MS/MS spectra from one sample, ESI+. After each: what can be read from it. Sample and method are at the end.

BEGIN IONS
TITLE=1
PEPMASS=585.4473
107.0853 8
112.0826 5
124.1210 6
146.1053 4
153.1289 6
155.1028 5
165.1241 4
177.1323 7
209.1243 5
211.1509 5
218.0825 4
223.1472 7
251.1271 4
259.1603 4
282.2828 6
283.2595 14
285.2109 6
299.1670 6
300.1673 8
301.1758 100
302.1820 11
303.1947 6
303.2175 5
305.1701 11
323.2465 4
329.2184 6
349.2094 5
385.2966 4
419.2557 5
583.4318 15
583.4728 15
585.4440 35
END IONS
Best ion formula, uncertain: C37H61O5+. A better scan would help confirm this. Some main peaks are unassigned, so the spectrum may be mixed. RT = 11.1 min

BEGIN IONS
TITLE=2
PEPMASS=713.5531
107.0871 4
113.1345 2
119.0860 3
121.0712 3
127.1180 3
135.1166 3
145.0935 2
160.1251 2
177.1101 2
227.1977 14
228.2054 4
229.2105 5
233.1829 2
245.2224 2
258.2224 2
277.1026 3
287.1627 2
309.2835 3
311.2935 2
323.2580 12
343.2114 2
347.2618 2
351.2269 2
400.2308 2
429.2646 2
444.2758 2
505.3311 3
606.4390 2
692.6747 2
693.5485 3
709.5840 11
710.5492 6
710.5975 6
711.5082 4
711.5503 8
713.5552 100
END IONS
Precursor loses HF to 693.5485. Low-mass fragments fit 135.1166 C10H15+, 119.0860 C9H11+. RT = 11.2 min

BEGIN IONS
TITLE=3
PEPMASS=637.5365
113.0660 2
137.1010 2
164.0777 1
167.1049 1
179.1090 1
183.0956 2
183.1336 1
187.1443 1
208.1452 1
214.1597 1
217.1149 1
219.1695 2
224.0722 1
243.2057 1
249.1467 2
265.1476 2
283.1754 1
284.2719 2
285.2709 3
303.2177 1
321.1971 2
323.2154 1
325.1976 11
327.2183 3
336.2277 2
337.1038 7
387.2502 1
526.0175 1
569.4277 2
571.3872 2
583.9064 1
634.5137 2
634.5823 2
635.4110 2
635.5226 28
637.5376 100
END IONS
Best ion formula, uncertain: C39H73O6+. A better scan would help confirm this. RT = 11.1 min

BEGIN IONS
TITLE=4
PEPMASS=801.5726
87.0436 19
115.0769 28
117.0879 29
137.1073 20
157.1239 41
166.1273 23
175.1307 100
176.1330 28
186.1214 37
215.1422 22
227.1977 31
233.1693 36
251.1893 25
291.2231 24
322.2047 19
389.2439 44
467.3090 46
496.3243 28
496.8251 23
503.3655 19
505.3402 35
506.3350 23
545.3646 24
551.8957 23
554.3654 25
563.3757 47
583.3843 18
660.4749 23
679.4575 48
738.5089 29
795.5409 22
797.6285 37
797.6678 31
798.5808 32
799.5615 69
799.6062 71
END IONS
Low-mass fragments fit 137.1073 C8H13N2+, 87.0436 C4H7O2+. RT = 11.3 min

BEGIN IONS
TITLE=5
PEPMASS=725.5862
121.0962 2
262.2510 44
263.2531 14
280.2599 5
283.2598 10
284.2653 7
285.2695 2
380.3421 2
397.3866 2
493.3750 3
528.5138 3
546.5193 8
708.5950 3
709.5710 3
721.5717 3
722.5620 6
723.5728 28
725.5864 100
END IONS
Best ion formula, uncertain: C41H82NaO8+. This ion alone may not settle the call. RT = 11.2 min

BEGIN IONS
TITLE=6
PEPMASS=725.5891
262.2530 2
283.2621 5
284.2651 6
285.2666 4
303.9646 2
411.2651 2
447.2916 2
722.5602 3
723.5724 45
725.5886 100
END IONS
Best ion formula, uncertain: C41H82NaO8+. This ion alone may not settle the call. RT = 11.1 min

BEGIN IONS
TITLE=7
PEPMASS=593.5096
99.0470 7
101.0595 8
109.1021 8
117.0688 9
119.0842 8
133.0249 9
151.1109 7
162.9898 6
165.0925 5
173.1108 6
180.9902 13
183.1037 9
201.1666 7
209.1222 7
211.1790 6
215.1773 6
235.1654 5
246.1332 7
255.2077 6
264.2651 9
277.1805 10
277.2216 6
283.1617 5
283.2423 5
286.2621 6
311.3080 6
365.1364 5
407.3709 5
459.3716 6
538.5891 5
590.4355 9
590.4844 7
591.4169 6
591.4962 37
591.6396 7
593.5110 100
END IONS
Best ion formula, uncertain: C35H70NaO5+. This ion alone may not settle the call. RT = 11.3 min

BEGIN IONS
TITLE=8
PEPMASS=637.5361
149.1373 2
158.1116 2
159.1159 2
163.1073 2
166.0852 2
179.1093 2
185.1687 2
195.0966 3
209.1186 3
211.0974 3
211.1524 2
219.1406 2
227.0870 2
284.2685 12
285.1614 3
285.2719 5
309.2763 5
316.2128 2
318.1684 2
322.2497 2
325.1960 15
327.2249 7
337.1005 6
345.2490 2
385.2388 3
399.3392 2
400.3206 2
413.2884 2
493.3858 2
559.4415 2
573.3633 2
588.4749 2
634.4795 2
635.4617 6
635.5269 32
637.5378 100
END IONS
Best ion formula, uncertain: C39H73O6+. A better scan would help confirm this. RT = 11.1 min

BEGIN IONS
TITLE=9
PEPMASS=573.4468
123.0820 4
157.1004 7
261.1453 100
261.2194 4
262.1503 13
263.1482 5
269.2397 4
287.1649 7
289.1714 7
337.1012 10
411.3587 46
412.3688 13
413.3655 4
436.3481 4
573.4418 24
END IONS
Best ion formula, uncertain: C36H61O5+. A better scan would help confirm this. Some main peaks are unassigned, so the spectrum may be mixed. RT = 11.2 min

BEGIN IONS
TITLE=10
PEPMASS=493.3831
95.0900 3
99.0579 4
138.0955 3
150.1035 3
195.1312 4
232.9854 3
269.1334 21
337.1041 4
381.2594 73 C20H38NaO5+
382.2596 27
493.3828 100 C28H54NaO5+ precursor
END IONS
Ion C28H54NaO5+, likely [M+Na]+ of C28H54O5; structure open. A better scan would help confirm this. RT = 11.2 min

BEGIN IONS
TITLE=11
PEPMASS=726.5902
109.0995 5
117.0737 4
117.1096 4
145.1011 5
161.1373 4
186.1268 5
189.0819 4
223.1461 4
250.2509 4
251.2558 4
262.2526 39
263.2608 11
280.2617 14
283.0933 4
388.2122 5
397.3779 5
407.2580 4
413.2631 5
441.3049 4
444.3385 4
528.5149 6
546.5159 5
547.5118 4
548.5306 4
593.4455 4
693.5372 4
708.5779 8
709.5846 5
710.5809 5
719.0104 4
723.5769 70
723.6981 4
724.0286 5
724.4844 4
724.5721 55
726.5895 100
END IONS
Precursor loses H2O to 708.5779. Low-mass fragments fit 145.1011 C11H13+. RT = 11.2 min

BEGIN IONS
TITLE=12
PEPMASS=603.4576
283.2599 5
317.1743 14
319.1869 100 C17H28NaO4+
320.1897 23
365.1337 7
447.3006 6
563.3854 4
601.4506 10
603.4551 32 C35H64NaO6+ precursor
END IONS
Best ion formula, uncertain: C35H64NaO6+. RT = 11.0 min.
Chance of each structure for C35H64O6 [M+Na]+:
  0.04 Longifolicin, CCCCCCCCCCCCCCC(O)C1CCC(C(O)CCC(O)CCCCCCCC2=CC(C)OC2=O)O1
  0.04 Murisolin, CCCCCCCCCCCCC(O)C1CCC(C(O)CCCCCCCCCCC(O)CC2=CC(C)OC2=O)O1
  0.03 Corossoline, CCCCCCCCCCCCC(O)C1CCC(C(O)CCCCC(O)CCCCCCCC2=CC(C)OC2=O)O1
  0.89 not listed

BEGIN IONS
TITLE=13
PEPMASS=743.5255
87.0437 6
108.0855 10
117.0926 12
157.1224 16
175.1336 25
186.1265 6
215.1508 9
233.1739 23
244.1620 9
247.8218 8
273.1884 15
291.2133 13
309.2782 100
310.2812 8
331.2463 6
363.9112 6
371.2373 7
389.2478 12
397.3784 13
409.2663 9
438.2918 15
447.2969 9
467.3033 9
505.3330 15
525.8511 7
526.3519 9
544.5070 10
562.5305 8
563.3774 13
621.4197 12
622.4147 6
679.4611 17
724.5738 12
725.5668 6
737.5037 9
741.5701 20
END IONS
Low-mass fragments fit 157.1224 C9H17O2+, 87.0437 C4H7O2+. RT = 11.1 min

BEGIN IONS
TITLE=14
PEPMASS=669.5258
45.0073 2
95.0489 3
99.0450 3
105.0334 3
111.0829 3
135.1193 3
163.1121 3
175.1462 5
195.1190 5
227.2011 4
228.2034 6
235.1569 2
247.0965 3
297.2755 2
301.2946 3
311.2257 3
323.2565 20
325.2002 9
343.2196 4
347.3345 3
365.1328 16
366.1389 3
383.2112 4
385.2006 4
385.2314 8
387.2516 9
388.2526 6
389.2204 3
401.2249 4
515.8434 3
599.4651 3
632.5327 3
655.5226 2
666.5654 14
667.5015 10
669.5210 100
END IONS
Low-mass fragments fit 163.1121 C11H15O+, 95.0489 C6H7O+. RT = 11.2 min

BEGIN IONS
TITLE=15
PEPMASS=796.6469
227.2002 100 C14H27O2+
228.2046 23
283.2628 7 C18H35O2+
447.2967 4
796.6415 41 C43H90NO11+ precursor
END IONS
Tentatively CCCCCCCCCCCCCOCCOCCOCCOCCOCCOCCOCCOCCOCCOC(=O)CCCCCCCCCCC or a related isomer (C43H86O11, [M+NH4]+). RT = 11.1 min

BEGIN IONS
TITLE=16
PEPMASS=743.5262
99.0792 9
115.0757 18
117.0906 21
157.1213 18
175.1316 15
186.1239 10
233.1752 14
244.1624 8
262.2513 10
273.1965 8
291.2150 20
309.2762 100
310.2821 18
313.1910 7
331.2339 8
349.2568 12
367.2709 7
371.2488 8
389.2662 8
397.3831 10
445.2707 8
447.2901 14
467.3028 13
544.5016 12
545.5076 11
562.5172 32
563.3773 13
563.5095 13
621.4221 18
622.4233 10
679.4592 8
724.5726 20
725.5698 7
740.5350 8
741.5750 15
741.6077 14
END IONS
Low-mass fragments fit 117.0906 C6H13O2+, 115.0757 C6H11O2+. RT = 11.0 min

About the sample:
Sample origin: Homo sapiens
Instrument: maXis
Study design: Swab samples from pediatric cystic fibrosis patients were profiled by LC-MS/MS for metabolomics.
Clinical group: pediatric cystic fibrosis
Method: maXis LC-MS/MS
Data set: Pediatric CF samples
Accession: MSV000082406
